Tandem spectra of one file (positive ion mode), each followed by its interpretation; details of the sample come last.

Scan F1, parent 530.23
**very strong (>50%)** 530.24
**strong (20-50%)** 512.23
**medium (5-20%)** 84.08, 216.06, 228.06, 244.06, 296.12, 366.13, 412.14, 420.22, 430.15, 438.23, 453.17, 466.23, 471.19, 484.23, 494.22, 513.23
Tentative composition C28H36NO9+. Estimated probability 0.66. Observed at 163 s.
Chance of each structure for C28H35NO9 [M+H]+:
CC(C)=CCCC1(C)Oc2cc3c(c4c2C2C(O4)C(O)(CO)CCC21)CN(C(CCC(=O)O)C(=O)O)C3=O, p=0.30
CC(=CCCC1(C)Oc2cc3c(c4c2C2C(O4)C(C)(O)CCC21)CN(C(CCC(=O)O)C(=O)O)C3=O)CO (in silico), p=0.03
none of these, p=0.67

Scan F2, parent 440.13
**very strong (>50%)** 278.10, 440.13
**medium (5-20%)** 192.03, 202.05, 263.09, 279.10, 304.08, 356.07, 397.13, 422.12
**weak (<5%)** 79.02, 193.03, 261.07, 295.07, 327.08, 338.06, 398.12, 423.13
[M+Na]+ of C21H23NO8, probably pseurotin F2, CCC=CC(O)C(O)C1=C(C)C(=O)C2(O1)C(=O)NC(O)(C(=O)c1ccccc1)C2O. Estimated probability 0.82. Observed at 168 s.
Chance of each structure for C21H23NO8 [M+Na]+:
pseurotin F2, CCC=CC(O)C(O)C1=C(C)C(=O)C2(O1)C(=O)NC(O)(C(=O)c1ccccc1)C2O, p=0.82
none of these, p=0.18

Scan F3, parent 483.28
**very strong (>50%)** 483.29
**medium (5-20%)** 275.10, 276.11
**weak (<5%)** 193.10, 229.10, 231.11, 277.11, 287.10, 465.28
[M+H]+ of C28H38N2O5; best candidate, uncertain: CC1CCC2C(C)(C)C(O)CCC2(C)C12Cc1c(O)cc3c(c1O2)CN(C1CCCNC1=O)C3=O. Likely class: Isoindoles and derivatives. Estimated probability 0.52. Observed at 175 s.
Chance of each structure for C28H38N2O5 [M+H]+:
CC1CCC2C(C)(C)C(O)CCC2(C)C12Cc1c(O)cc3c(c1O2)CN(C1CCCNC1=O)C3=O, p=0.52
FGFC2, CC(C)=CCCC(C)=CCCC1(C)Oc2c(c(O)cc3c2CN(C2CCCNC2=O)C3=O)CC1O, p=0.05
none of these, p=0.43

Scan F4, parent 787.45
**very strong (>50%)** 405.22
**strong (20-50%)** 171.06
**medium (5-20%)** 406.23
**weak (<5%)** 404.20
[M+Na]+ of C42H68O12; best candidate, uncertain: Dinactin, CCC1CC2CCC(O2)C(C)C(=O)OC(C)CC2CCC(O2)C(C)C(=O)OC(CC)CC2CCC(O2)C(C)C(=O)OC(C)CC2CCC(O2)C(C)C(=O)O1. Estimated probability 0.51. Observed at 183 s.
Chance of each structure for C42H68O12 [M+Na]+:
Dinactin, CCC1CC2CCC(O2)C(C)C(=O)OC(C)CC2CCC(O2)C(C)C(=O)OC(CC)CC2CCC(O2)C(C)C(=O)OC(C)CC2CCC(O2)C(C)C(=O)O1, p=0.51
none of these, p=0.49

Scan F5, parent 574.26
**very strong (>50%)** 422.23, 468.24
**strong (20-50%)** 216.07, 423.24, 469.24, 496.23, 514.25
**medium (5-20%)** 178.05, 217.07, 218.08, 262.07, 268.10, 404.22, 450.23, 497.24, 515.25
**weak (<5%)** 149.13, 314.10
[M+H]+ of C30H39NO10; a weak lead is CC(=O)OC1C(O)CC2(C)C(CCC(C)C23Cc2c(O)cc4c(c2O3)CN(C(CCC(=O)O)C(=O)O)C4=O)C1(C)C or something close to it. Likely class: Carboxylic acids and derivatives. Estimated probability 0.51. Observed at 186 s.
Chance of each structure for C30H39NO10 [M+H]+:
CC(=O)OC1C(O)CC2(C)C(CCC(C)C23Cc2c(O)cc4c(c2O3)CN(C(CCC(=O)O)C(=O)O)C4=O)C1(C)C, p=0.13
CC(=O)OC1CC2(C)C(CCC(C)C23Cc2c(O)cc4c(c2O3)CN(C(CCC(=O)O)C(=O)O)C4=O)C(C)(C)C1O, p=0.12
none of these, p=0.75

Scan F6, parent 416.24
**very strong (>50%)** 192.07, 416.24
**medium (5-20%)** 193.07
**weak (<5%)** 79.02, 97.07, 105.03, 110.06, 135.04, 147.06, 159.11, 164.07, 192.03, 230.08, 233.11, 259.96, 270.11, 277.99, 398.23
Tentative composition C24H34NO5+. Estimated probability 0.80. Observed at 186 s.

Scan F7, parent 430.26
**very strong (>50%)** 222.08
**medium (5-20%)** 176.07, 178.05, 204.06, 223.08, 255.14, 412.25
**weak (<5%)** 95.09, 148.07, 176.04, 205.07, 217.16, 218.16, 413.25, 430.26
Likely Stachybotramide, CC1CCC2C(C)(C)C(O)CCC2(C)C12Cc1c(O)cc3c(c1O2)CN(CCO)C3=O or a close isomer (C25H35NO5, [M+H]+). Likely class: Isoindoles and derivatives. Estimated probability 0.76. Observed at 188 s.
Chance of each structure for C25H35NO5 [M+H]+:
Stachybotramide, CC1CCC2C(C)(C)C(O)CCC2(C)C12Cc1c(O)cc3c(c1O2)CN(CCO)C3=O, p=0.14
CC(C)=CCC=C(C)CCCC1(C)Oc2c(c(O)cc3c2CN(CCO)C3=O)CC1O, p=0.06
Chartarlactam H, CC1CCC2C(C)(C)C(O)CCC2(C)C12Cc1c(O)cc3c(c1O2)C(=O)N(CCO)C3, p=0.06
Stachybotrin, CC1CCC2C(C)(C)C(O)CCC2(C)C12Cc1c(O)cc(C3=NCCO3)c(CO)c1O2, p=0.05
Spirodihydrobenzofuranlactam II, CC1CCC2C(C)(C)C(O)CCC2(C)C12Cc1c(cc3c(c1O)CN(CCO)C3=O)O2, p=0.04
none of these, p=0.65

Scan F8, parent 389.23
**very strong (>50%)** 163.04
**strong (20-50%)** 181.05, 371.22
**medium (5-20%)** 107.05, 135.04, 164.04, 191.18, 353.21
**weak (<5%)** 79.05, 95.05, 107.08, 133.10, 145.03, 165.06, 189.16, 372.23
[M+H]+ of C23H32O5; a weak lead is Mer-NF5003E, CC1CCC2C(C)(C)C(O)CCC2(C)C12Cc1c(O)cc(CO)c(C=O)c1O2 or something close to it. Estimated probability 0.60. Observed at 207 s.
Chance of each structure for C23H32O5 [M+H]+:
Mer-NF5003E, CC1CCC2C(C)(C)C(O)CCC2(C)C12Cc1c(O)cc(CO)c(C=O)c1O2, p=0.35
Myrothecisin D, CC1CCC2C(=CCC(O)C2(C)C)C1(C)Cc1c(O)cc(CO)c(C=O)c1O, p=0.19
CC1CCC2C(C)(C)C(O)CCC2(C)C12Cc1c(cc(CO)c(C=O)c1O)O2, p=0.13
none of these, p=0.33

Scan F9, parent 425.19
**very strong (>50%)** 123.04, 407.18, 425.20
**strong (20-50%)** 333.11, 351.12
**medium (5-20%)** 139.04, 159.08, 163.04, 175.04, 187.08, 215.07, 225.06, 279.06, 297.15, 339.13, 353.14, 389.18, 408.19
C25H29O6+; most likely C25H28O6 as [M+H]+. No structure assigned. Estimated probability 0.80. Observed at 213 s.
Chance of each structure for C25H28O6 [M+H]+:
C=C(C)C(O)Cc1cc2c(c(CC=C(C)C)c1O)OCC(c1ccc(O)cc1O)C2=O, p=0.32
C=C(C)C(O)Cc1c(O)c(CC=C(C)C)cc2c1OCC(c1ccc(O)cc1O)C2=O, p=0.12
CC(C)=CCc1cc2c(c(CC=C(C)CO)c1O)OCC(c1ccc(O)cc1O)C2=O (in silico), p=0.03
none of these, p=0.53

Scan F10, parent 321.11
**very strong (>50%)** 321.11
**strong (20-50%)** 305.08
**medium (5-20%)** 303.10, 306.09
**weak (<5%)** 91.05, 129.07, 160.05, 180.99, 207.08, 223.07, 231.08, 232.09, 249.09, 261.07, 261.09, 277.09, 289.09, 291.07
Tentative composition C20H17O4+. Estimated probability 0.53. Observed at 214 s.

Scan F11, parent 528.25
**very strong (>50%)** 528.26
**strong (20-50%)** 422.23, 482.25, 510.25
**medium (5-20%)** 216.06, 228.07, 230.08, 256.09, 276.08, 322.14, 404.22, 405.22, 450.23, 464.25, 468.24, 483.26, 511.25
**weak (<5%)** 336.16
Tentative composition C29H38NO8+. Likely class: Carboxylic acids and derivatives. Estimated probability 0.76. Observed at 214 s.

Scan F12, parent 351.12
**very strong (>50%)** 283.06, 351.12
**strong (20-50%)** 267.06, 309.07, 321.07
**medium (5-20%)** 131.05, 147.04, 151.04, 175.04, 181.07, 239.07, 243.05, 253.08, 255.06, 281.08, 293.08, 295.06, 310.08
Tentative composition C21H19O5+. Estimated probability 0.58. Observed at 216 s.

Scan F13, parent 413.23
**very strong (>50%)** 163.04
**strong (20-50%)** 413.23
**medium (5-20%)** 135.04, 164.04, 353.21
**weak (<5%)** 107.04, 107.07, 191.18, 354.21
[M+H-H2O]+ of C25H34O6; a weak lead is Stachybotrysin B, CC(=O)OC1CCC2(C)C(CCC(C)C23Cc2c(O)cc(CO)c(C=O)c2O3)C1(C)C or something close to it. Estimated probability 0.61. Observed at 223 s.
Chance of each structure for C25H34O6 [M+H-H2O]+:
Stachybotrysin B, CC(=O)OC1CCC2(C)C(CCC(C)C23Cc2c(O)cc(CO)c(C=O)c2O3)C1(C)C, p=0.06
Myrothecisin C, CC(=O)OC1CC=C2C(CCC(C)C2(C)Cc2c(O)cc(CO)c(C=O)c2O)C1(C)C, p=0.05
none of these, p=0.89

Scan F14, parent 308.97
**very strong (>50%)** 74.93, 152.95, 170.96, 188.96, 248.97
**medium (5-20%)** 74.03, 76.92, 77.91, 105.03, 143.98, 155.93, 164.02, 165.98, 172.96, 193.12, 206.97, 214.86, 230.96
Likely inorganic or metal-containing ion. Estimated probability 0.80. Observed at 228 s.

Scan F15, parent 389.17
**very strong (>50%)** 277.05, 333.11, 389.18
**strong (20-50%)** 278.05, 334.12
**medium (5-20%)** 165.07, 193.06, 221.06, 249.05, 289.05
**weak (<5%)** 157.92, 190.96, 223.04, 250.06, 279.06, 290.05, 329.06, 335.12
Tentative composition C20H30KO5+. Estimated probability 0.61. Observed at 231 s.

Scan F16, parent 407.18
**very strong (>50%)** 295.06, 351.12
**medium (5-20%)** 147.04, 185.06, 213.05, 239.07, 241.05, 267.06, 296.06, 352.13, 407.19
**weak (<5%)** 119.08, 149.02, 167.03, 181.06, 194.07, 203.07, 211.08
C25H27O5+; most likely C25H26O5 as [M+H]+. No structure assigned. Estimated probability 0.77. Observed at 235 s.

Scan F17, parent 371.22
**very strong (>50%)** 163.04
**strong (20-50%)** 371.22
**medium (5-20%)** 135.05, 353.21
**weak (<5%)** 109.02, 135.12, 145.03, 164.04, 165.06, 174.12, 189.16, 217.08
[M+H-H2O]+ of C23H32O5; a weak lead is Mer-NF5003E, CC1CCC2C(C)(C)C(O)CCC2(C)C12Cc1c(O)cc(CO)c(C=O)c1O2 or something close to it. Estimated probability 0.51. Observed at 248 s.
Chance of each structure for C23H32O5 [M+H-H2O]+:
Myrothecisin D, CC1CCC2C(=CCC(O)C2(C)C)C1(C)Cc1c(O)cc(CO)c(C=O)c1O, p=0.30
CC1CCC2C(C)(C)C(O)CCC2(C)C12Cc1c(cc(CO)c(C=O)c1O)O2, p=0.16
Mer-NF5003E, CC1CCC2C(C)(C)C(O)CCC2(C)C12Cc1c(O)cc(CO)c(C=O)c1O2, p=0.12
CC1CCC2C(C)(C)C(O)CCC2(C)C12Cc1c(O)cc3c(c1O2)COC3O, p=0.04
none of these, p=0.38

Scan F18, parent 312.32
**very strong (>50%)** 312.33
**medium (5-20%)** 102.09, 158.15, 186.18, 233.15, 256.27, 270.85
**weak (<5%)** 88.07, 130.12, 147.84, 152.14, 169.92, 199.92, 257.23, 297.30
Tentative composition C20H42NO+. Observed at 308 s.

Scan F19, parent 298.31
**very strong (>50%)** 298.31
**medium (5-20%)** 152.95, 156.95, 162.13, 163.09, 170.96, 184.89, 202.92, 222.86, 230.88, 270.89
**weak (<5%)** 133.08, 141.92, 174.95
Tentative composition C19H40NO+. A better scan would help confirm this. Observed at 315 s.

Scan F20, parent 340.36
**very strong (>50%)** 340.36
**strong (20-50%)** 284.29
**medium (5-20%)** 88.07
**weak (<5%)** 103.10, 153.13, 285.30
[M+H]+ of C22H45NO; a weak lead is N-butyloctadecanamide, CCCCCCCCCCCCCCCCCC(=O)NCCCC or something close to it. Estimated probability 0.51. Observed at 327 s.
Chance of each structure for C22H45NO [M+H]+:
N-butyloctadecanamide, CCCCCCCCCCCCCCCCCC(=O)NCCCC, p=0.12
none of these, p=0.88

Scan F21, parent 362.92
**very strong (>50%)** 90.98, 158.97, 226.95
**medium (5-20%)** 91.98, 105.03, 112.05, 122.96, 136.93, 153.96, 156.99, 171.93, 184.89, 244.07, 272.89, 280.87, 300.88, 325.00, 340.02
Likely inorganic or metal-containing ion. Estimated probability 0.80. Observed at 428 s.

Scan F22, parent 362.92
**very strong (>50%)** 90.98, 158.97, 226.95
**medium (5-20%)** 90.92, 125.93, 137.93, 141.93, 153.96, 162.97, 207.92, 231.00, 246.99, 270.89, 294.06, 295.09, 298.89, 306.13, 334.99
Likely inorganic or metal-containing ion. Estimated probability 0.80. Observed at 459 s.

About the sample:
Mass spectrometer: Maxis II HD Bruker q-TOF
Preparation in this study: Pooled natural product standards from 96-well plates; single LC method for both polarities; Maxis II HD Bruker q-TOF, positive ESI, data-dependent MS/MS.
Run type: standard
Dataset: NIH NPAC ACONN Natural Products 2179 Standards analyzed by untargeted LC-MS/MS in positive ion mode part 2
